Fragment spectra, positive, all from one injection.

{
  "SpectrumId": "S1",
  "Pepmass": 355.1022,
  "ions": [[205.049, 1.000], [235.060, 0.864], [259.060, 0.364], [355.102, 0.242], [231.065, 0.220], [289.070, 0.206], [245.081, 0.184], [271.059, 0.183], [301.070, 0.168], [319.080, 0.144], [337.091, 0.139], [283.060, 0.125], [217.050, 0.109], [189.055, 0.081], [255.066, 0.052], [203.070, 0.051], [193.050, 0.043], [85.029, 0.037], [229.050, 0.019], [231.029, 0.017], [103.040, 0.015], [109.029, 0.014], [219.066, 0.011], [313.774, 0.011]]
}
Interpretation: [M+H]+ of C16H18O9; best candidate, uncertain: Biflorin, Cc1cc(=O)c2c(O)c(C3OC(CO)C(O)C(O)C3O)c(O)cc2o1. Likely class: Organooxygen compounds. Confidence 0.60. Collision energy 27.5.
Candidates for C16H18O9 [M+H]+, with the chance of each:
Biflorin, Cc1cc(=O)c2c(O)c(C3OC(CO)C(O)C(O)C3O)c(O)cc2o1: 60%
Isobiflorin, Cc1cc(=O)c2c(O)cc(O)c(C3OC(CO)C(O)C(O)C3O)c2o1: 5%
none of these: 35%
Peak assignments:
355.102: precursor
301.070: C16H13O6+ (loss of 3 H2O)
289.070: C15H13O6+ (loss of CH6O3)
283.060: C16H11O5+ (loss of H8O4)
259.060: C14H11O5+ (loss of C2H8O4)
255.066: C15H11O4+
245.081: C14H13O4+
235.060: C12H11O5+
231.065: C13H11O4+
217.050: C12H9O4+
205.049: C11H9O4+
203.070: C12H11O3+
193.050: C10H9O4+
189.055: C11H9O3+

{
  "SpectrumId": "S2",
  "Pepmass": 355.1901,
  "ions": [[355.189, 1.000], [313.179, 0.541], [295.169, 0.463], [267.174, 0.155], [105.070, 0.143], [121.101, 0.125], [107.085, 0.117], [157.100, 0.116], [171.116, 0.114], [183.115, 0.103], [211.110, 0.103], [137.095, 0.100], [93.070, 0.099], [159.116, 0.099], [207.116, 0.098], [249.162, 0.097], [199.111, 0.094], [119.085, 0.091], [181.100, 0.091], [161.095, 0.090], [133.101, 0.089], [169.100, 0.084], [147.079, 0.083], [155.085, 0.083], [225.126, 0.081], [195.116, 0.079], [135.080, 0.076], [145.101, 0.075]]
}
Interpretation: Ranked ion formulas (unconfirmed): C22H27O4+, score 0.62. If C22H27O4+: main product ions: 313.179 C20H25O3+, 295.169 C20H23O2+, 267.174 C19H23O+, 181.100 C14H13+, 157.100 C12H13+, 155.085 C12H11+, 145.101 C11H13+, 135.080 C9H11O+, 133.101 C10H13+, 121.101 C9H13+, 119.085 C9H11+, 107.085 C8H11+, 105.070 C8H9+, 93.070 C7H9+. Mass differences fit C2H2O to 313.179, C2H4O2 to 295.169. Collision energy 27.5.

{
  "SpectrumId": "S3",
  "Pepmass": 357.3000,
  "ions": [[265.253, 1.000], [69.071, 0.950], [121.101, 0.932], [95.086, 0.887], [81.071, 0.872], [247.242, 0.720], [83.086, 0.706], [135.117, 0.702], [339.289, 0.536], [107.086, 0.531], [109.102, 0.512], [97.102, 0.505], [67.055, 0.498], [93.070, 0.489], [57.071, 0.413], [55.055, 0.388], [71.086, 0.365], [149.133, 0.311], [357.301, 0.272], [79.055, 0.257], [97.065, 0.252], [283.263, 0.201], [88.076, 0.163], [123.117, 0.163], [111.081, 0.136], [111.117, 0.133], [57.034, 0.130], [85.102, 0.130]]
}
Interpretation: A weak lead: MG 18:1, C21H40O4, [M+H]+. Confidence 0.50. Collision energy 27.5.
Peak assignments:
357.301: precursor
339.289: C21H39O3+ (loss of H2O)
283.263: C18H35O2+ (loss of C3H6O2)
265.253: C18H33O+ (loss of C3H8O3)
247.242: C18H31+
149.133: C11H17+
135.117: C10H15+
123.117: C9H15+
121.101: C9H13+
111.117: C8H15+
111.081: C7H11O+
109.102: C8H13+
107.086: C8H11+
97.102: C7H13+
97.065: C6H9O+
95.086: C7H11+
93.070: C7H9+
85.102: C6H13+
83.086: C6H11+
81.071: C6H9+
79.055: C6H7+
71.086: C5H11+
69.071: C5H9+
67.055: C5H7+
57.071: C4H9+
57.034: C3H5O+
55.055: C4H7+

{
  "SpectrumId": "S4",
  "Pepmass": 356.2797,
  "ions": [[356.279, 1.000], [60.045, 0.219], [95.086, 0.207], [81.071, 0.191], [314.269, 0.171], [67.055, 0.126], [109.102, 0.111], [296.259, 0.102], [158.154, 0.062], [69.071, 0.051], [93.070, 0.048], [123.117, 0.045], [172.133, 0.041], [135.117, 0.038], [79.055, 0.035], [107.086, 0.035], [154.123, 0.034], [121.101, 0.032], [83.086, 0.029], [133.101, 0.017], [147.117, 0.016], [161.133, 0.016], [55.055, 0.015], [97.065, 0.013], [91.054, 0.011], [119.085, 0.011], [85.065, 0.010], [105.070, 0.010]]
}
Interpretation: Likely formula C20H37NO4 ([M+H]+, ion C20H38NO4+). Confidence 0.78. Collision energy 27.5.
Peak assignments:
356.279: precursor
314.269: C18H36NO3+ (loss of C2H2O)
296.259: C18H34NO2+ (loss of C2H4O2)
172.133: C9H18NO2+
161.133: C12H17+
158.154: C9H20NO+
154.123: C9H16NO+
147.117: C11H15+
135.117: C10H15+
133.101: C10H13+
123.117: C9H15+
121.101: C9H13+
119.085: C9H11+
109.102: C8H13+
107.086: C8H11+
105.070: C8H9+
97.065: C6H9O+
95.086: C7H11+
93.070: C7H9+
91.054: C7H7+
85.065: C5H9O+
83.086: C6H11+
81.071: C6H9+
79.055: C6H7+
69.071: C5H9+
67.055: C5H7+
60.045: C2H6NO+
55.055: C4H7+

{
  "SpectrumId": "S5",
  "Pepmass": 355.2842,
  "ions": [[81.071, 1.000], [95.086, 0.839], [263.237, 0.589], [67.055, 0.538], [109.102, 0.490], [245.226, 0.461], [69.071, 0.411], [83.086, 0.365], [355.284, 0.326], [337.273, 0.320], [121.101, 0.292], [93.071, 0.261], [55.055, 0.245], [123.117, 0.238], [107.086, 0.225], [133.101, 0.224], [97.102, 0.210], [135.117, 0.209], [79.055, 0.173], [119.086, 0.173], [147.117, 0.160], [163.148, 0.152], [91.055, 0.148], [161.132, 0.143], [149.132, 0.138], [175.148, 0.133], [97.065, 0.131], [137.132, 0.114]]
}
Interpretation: Likely formula C21H38O4 ([M+H]+, ion C21H39O4+). Confidence 0.97. Collision energy 27.5.
Peak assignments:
355.284: precursor
337.273: C21H37O3+ (loss of H2O)
263.237: C18H31O+ (loss of C3H8O3)
245.226: C18H29+
175.148: C13H19+
163.148: C12H19+
161.132: C12H17+
149.132: C11H17+
147.117: C11H15+
137.132: C10H17+
135.117: C10H15+
133.101: C10H13+
123.117: C9H15+
121.101: C9H13+
119.086: C9H11+
109.102: C8H13+
107.086: C8H11+
97.102: C7H13+
97.065: C6H9O+
95.086: C7H11+
93.071: C7H9+
91.055: C7H7+
83.086: C6H11+
81.071: C6H9+
79.055: C6H7+
69.071: C5H9+
67.055: C5H7+
55.055: C4H7+

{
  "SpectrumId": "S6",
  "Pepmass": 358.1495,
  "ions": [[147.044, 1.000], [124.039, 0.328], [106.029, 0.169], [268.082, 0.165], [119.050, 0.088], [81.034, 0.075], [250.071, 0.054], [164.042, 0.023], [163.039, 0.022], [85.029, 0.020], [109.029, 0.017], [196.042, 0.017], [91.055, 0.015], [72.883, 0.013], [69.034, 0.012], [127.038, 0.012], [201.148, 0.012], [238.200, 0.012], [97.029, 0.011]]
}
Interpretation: Likely formula C16H23NO8 ([M+H]+, ion C16H24NO8+). Likely class: Cinnamic acids and derivatives. Confidence 0.72. Collision energy 27.5.
Candidates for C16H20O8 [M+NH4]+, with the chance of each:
COC1OC(COC(=O)C=Cc2ccc(O)cc2)C(O)C(O)C1O: 17%
COC1C(O)C(O)C(O)C(O)C1OC(=O)C=Cc1ccc(O)cc1: 6%
none of these: 77%
Peak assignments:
268.082: C12H14NO6+ (loss of C4H10O2)
147.044: C9H7O2+
124.039: C6H6NO2+
119.050: C8H7O+
106.029: C6H4NO+
81.034: C5H5O+

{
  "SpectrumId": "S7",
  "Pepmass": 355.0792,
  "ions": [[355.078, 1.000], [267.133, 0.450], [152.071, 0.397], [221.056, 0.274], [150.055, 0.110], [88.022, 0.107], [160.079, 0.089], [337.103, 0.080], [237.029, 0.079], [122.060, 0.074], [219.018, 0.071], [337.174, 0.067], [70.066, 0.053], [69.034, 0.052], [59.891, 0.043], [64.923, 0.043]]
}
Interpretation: Fragments with one fitting formula: 152.071 C8H10NO2+, 122.060 C7H8NO+. Collision energy 27.5.

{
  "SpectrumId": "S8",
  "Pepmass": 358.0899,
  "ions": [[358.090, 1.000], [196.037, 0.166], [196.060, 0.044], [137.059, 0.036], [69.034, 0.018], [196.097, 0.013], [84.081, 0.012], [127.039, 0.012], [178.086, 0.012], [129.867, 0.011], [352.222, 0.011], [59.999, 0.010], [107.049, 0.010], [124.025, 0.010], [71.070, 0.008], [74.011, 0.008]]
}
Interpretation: Ranked ion formulas (unconfirmed): C16H17NNaO7+, score 0.59; C11H21NO10P+, score 0.26; C13H21KNO8+, score 0.14. The first would be C16H17NO7 as [M+Na]+. If C16H17NNaO7+: fragments: 196.097 C10H14NO3+, 196.060 C9H10NO4+, 196.037 C10H7NNaO2+, 178.086 C10H12NO2+, 137.059 C8H9O2+, 127.039 C6H7O3+, 124.025 C2H6NO5+, 107.049 C7H7O+, 84.081 C5H10N+, 69.034 C4H5O+. Mass differences fit C6H10O5 to 196.037. Collision energy 27.5.

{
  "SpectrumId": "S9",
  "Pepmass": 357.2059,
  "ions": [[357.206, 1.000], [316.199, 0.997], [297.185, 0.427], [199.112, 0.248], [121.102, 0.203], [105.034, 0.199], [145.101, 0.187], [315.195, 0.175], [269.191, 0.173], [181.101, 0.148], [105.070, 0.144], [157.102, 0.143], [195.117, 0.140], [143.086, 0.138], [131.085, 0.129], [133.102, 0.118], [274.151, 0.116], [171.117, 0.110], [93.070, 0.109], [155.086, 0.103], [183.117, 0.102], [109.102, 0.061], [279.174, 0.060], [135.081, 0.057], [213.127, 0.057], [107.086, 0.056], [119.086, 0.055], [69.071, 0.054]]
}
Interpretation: The ion is C22H29O4+. Confidence 0.98. Collision energy 27.5.
Peak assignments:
357.206: precursor
315.195: C20H27O3+ (loss of C2H2O)
297.185: C20H25O2+ (loss of C2H4O2)
279.174: C20H23O+ (loss of C2H6O3)
269.191: C19H25O+ (loss of C3H4O3)
213.127: C15H17O+
199.112: C14H15O+
195.117: C15H15+
183.117: C14H15+
181.101: C14H13+
171.117: C13H15+
157.102: C12H13+
155.086: C12H11+
145.101: C11H13+
143.086: C11H11+
135.081: C9H11O+
133.102: C10H13+
131.085: C10H11+
121.102: C9H13+
119.086: C9H11+
109.102: C8H13+
107.086: C8H11+
105.070: C8H9+
105.034: C7H5O+
93.070: C7H9+
69.071: C5H9+

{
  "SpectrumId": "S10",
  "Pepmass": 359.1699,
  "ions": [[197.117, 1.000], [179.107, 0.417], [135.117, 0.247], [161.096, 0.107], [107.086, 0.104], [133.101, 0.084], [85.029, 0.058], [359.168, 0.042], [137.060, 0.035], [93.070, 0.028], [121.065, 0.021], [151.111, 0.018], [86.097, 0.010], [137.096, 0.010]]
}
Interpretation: Tentatively CC1(C)CC(OC2OC(CO)C(O)C(O)C2O)CC2(C)OC(=O)C=C12 or a related isomer (C17H26O8, [M+H]+). Likely class: Organooxygen compounds. Confidence 0.61. Collision energy 27.5.
Candidates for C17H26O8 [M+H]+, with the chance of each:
CC1(C)CC(OC2OC(CO)C(O)C(O)C2O)CC2(C)OC(=O)C=C12: 61%
none of these: 39%
Peak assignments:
359.168: precursor
197.117: C11H17O3+
179.107: C11H15O2+
161.096: C11H13O+
135.117: C10H15+
133.101: C10H13+
107.086: C8H11+
85.029: C4H5O2+

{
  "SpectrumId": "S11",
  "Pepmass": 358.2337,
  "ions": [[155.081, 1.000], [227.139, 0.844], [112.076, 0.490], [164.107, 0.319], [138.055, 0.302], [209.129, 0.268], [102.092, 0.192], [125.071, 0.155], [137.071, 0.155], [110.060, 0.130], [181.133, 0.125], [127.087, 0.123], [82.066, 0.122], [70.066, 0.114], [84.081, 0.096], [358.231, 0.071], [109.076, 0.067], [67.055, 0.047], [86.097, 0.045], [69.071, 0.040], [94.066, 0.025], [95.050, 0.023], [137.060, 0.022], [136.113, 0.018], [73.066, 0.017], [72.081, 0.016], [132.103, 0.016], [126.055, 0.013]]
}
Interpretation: Likely formula C17H31N3O5 ([M+H]+, ion C17H32N3O5+). Confidence 0.90. Collision energy 27.5.
Peak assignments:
358.231: precursor
227.139: C11H19N2O3+
209.129: C11H17N2O2+
181.133: C10H17N2O+
164.107: C10H14NO+
155.081: C7H11N2O2+
138.055: C7H8NO2+
137.071: C7H9N2O+
127.087: C6H11N2O+
125.071: C6H9N2O+
112.076: C6H10NO+
110.060: C6H8NO+
109.076: C6H9N2+
102.092: C5H12NO+
86.097: C5H12N+
84.081: C5H10N+
82.066: C5H8N+
70.066: C4H8N+
69.071: C5H9+
67.055: C5H7+

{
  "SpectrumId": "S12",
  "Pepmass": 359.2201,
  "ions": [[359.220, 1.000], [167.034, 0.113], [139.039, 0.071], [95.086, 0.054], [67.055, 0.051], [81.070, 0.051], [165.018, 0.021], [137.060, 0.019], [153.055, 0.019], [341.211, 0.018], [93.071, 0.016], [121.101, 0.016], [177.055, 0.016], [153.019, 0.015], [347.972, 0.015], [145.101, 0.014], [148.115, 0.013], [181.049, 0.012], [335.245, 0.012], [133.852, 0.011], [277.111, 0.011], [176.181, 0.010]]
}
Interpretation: Fragments with one fitting formula: 165.018 C8H5O4+, 153.055 C8H9O3+, 145.101 C11H13+, 139.039 C7H7O3+, 137.060 C8H9O2+, 121.101 C9H13+, 95.086 C7H11+, 81.070 C6H9+. Collision energy 27.5.

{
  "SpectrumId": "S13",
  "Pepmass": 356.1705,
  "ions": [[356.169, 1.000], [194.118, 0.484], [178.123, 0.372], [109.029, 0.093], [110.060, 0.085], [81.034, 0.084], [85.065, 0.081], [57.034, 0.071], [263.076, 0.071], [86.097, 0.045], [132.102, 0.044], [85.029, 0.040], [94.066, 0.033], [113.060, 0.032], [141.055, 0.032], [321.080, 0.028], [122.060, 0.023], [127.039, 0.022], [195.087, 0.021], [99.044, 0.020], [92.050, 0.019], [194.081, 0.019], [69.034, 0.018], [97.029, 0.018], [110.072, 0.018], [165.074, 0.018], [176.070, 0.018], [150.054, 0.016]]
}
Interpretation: Likely formula C17H25NO7 ([M+H]+, ion C17H26NO7+). Confidence 0.84. Collision energy 27.5.
Peak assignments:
356.169: precursor
195.087: C7H15O6+
194.118: C11H16NO2+
178.123: C11H16NO+
141.055: C7H9O3+
132.102: C6H14NO2+
127.039: C6H7O3+
122.060: C7H8NO+
113.060: C6H9O2+
110.060: C6H8NO+
109.029: C6H5O2+
99.044: C5H7O2+
94.066: C6H8N+
86.097: C5H12N+
85.065: C5H9O+
85.029: C4H5O2+
81.034: C5H5O+
57.034: C3H5O+

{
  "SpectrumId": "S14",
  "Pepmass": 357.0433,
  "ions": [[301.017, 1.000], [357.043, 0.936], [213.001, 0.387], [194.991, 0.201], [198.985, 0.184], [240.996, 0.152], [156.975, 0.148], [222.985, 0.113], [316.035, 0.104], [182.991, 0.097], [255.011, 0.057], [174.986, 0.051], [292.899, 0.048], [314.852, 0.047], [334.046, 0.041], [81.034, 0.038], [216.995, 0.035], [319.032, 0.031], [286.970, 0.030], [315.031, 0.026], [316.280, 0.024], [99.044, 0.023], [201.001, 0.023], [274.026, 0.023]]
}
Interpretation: Ranked ion formulas (unconfirmed): C12H14NaO11+, score 0.08. Mass differences fit C6H10O5 to 194.991. Collision energy 27.5.

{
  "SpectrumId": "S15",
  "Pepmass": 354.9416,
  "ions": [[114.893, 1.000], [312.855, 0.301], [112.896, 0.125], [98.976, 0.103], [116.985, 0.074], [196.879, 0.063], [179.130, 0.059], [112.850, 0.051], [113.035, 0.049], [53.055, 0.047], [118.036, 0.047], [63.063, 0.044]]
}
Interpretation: Reads as inorganic or metal-containing ion. Confidence 0.65. Collision energy 27.5.

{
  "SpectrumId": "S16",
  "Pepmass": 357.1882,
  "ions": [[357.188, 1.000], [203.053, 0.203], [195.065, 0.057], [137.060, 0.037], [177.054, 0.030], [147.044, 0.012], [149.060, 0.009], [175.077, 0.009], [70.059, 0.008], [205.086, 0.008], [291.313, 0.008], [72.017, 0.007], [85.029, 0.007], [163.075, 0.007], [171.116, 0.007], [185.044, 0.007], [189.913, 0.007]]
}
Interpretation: Tentative composition C16H30NaO7+. Confidence 0.77. Collision energy 27.5.
Peak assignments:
357.188: precursor
203.053: C6H12NaO6+
195.065: C10H11O4+
177.054: C10H9O3+
149.060: C9H9O2+
147.044: C9H7O2+
137.060: C8H9O2+

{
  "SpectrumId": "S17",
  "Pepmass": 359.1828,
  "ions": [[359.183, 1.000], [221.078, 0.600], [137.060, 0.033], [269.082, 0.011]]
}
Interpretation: Tentative composition C19H28NaO5+. Confidence 0.79. Collision energy 27.5.
Candidates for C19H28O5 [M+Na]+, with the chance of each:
COc1c(CCC(C)C)c2c(c(O)c1C(C)=O)CC(O)C(C)(C)O2: 15%
COc1c2c(c(CCC(C)C)c(O)c1C(C)=O)OC(C)(C)C(O)C2: 6%
none of these: 79%
Peak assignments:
359.183: precursor
221.078: C10H14NaO4+
137.060: C8H9O2+

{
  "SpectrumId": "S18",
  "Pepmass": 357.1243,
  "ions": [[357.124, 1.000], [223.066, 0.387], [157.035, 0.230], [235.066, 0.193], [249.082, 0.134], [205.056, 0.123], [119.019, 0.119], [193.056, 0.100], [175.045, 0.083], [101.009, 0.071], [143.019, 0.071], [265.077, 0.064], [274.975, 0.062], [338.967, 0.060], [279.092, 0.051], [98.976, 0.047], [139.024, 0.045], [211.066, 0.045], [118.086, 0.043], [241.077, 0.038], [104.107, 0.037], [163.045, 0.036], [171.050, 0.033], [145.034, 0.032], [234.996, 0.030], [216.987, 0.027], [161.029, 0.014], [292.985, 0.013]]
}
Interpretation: Mass differences fit C6H10O4 to 211.066. Fragments with one fitting formula: 118.086 C5H12NO2+, 104.107 C5H14NO+. Collision energy 27.5.

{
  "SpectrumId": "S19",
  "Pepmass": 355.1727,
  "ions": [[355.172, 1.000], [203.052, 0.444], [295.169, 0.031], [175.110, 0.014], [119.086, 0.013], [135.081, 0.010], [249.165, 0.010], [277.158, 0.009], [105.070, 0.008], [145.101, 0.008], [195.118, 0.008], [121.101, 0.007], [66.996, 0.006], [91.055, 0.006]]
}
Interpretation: Ranked ion formulas (unconfirmed): C22H27O2S+, score 0.51. If C22H27O2S+: fragments: 295.169 C20H23O2+, 203.052 C12H11OS+. Collision energy 27.5.

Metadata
Study organism: Taxus wallichiana var. chinensis
Mass spectrometer: Q Exactive
Dataset: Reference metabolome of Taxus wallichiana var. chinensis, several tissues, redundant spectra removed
